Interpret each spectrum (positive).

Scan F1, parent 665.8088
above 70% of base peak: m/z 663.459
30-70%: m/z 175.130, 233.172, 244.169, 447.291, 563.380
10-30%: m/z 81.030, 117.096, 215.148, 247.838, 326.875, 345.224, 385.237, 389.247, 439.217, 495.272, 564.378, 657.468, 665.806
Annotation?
Reads as inorganic or metal-containing ion. This scan alone may not settle the call. Confidence 0.70. It comes off at 592 s.

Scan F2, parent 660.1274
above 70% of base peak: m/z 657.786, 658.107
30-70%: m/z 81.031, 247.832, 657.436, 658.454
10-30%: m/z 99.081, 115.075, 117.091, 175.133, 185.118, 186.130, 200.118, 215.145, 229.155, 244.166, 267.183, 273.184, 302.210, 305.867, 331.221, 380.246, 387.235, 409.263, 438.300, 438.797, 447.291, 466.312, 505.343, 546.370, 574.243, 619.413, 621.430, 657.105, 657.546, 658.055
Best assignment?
Small ions: 117.091 C6H13O2+, 99.081 C6H11O+. No formula scored well. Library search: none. It comes off at 595 s.

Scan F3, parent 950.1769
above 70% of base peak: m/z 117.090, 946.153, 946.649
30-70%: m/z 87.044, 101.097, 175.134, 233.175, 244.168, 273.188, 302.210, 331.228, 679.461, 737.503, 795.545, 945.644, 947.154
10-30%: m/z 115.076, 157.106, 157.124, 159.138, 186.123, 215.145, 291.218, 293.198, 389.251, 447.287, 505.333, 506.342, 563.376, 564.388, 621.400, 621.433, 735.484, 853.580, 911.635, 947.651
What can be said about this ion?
Small ions: 159.138 C9H19O2+, 115.076 C6H11O2+, 87.044 C4H7O2+. No formula scored well. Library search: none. It comes off at 584 s.

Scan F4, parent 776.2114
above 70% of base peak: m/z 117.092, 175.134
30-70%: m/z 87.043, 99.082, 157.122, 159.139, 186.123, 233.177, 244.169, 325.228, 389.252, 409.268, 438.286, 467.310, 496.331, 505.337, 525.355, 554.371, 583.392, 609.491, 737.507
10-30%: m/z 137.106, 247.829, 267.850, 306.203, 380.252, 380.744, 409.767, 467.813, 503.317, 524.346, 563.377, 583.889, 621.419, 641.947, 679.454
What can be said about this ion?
Small ions: 157.122 C9H17O2+, 117.092 C6H13O2+. No formula scored well. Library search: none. It comes off at 587 s.

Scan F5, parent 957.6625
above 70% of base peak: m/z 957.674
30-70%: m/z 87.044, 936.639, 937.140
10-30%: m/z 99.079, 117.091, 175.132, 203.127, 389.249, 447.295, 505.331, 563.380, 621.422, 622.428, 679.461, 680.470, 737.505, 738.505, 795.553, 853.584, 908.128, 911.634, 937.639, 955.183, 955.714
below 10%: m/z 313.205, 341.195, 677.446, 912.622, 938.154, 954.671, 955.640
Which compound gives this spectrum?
Small ions: 117.091 C6H13O2+, 87.044 C4H7O2+. No formula scored well. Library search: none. It comes off at 592 s.

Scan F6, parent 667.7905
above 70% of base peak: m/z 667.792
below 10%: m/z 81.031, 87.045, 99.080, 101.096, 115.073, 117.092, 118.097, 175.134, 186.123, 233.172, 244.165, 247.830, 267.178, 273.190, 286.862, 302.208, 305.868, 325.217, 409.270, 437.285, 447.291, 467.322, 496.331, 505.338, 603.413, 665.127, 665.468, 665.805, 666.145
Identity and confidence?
Reads as inorganic or metal-containing ion. This scan alone may not settle the call. Confidence 0.77. It comes off at 595 s.

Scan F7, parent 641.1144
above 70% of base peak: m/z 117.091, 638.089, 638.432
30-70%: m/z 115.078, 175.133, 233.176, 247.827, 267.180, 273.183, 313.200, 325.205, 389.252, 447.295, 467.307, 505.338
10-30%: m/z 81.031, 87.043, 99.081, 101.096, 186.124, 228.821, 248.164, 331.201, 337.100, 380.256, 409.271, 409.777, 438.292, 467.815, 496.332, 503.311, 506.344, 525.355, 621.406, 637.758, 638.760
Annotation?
Best ion formula, uncertain: C30H25O16+. This scan alone may not settle the call. Much of the strong signal is not assigned to this ion. It comes off at 583 s.

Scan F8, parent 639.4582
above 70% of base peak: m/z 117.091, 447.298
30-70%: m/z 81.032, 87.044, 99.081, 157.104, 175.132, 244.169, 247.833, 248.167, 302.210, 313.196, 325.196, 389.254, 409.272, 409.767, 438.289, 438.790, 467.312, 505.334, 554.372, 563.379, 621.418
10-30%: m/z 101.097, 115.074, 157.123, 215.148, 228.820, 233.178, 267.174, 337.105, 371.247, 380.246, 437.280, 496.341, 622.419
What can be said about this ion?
Small ions: 157.123 C9H17O2+, 117.091 C6H13O2+, 101.097 C6H13O+, 99.081 C6H11O+, 87.044 C4H7O2+. No formula scored well. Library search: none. It comes off at 586 s.

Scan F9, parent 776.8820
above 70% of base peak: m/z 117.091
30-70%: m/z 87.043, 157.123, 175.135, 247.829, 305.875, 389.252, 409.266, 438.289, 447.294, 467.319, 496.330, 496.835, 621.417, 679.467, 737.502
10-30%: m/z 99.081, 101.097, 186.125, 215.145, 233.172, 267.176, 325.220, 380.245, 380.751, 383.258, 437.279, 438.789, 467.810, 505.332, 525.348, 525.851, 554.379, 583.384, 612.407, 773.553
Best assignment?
Small ions: 157.123 C9H17O2+, 99.081 C6H11O+, 87.043 C4H7O2+. No formula scored well. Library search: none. It comes off at 588 s.

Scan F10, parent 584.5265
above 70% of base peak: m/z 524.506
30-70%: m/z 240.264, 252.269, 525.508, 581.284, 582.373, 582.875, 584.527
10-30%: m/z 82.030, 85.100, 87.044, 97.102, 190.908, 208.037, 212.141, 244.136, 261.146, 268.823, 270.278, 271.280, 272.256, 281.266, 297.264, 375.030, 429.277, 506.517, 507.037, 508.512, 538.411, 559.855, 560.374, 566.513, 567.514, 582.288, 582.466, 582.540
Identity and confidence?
Best ion formula, uncertain: C35H70NO5+. It comes off at 590 s.

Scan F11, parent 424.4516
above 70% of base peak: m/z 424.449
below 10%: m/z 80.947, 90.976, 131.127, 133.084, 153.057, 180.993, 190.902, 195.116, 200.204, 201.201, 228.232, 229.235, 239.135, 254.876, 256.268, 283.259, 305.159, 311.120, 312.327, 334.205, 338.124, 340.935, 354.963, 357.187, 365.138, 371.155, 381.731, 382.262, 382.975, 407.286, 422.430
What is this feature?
Best ion formula, uncertain: C28H58NO+. This scan alone may not settle the call. It comes off at 596 s.

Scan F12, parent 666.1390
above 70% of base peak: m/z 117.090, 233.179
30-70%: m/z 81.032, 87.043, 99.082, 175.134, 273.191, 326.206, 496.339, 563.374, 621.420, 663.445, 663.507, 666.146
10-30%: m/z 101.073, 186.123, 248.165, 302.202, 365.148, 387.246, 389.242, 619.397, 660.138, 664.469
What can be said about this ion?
Reads as inorganic or metal-containing ion. This scan alone may not settle the call. Confidence 0.78. It comes off at 594 s.

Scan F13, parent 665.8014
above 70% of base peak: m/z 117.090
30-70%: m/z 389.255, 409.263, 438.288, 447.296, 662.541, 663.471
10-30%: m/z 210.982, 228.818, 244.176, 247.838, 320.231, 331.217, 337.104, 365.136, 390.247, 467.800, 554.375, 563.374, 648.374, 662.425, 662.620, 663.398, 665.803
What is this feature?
Reads as inorganic or metal-containing ion. This scan alone may not settle the call. Confidence 0.75. It comes off at 593 s.

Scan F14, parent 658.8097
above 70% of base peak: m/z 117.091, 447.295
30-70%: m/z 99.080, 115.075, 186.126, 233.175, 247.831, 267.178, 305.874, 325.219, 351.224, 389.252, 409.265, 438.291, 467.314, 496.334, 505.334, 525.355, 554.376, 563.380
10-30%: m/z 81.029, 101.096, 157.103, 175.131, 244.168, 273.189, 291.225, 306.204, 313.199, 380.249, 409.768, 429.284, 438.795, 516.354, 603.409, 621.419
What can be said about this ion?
Small ions: 117.091 C6H13O2+, 101.096 C6H13O+. No formula scored well. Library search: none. It comes off at 599 s.

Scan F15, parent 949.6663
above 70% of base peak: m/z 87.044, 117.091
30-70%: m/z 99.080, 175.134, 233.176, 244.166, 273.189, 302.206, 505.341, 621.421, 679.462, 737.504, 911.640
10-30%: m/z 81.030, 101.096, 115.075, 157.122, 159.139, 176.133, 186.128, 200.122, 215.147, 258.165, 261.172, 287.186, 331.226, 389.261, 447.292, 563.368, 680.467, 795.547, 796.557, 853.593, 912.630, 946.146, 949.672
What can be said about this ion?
Small ions: 117.091 C6H13O2+, 101.096 C6H13O+, 87.044 C4H7O2+. No formula scored well. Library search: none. It comes off at 591 s.

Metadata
Organism or sample type: Homo sapiens
Mass spectrometer: maXis
Material: feces
Data set: Danone fermentation study
